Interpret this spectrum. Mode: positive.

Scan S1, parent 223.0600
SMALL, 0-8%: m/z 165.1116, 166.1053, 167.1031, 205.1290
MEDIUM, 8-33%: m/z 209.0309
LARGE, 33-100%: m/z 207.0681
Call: Reads as siloxane background ion. A better scan would help confirm this. (p = 0.93). tR 5.3 min.

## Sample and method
Source: Homo sapiens
Instrument: LTQ Velos ETD
Preparation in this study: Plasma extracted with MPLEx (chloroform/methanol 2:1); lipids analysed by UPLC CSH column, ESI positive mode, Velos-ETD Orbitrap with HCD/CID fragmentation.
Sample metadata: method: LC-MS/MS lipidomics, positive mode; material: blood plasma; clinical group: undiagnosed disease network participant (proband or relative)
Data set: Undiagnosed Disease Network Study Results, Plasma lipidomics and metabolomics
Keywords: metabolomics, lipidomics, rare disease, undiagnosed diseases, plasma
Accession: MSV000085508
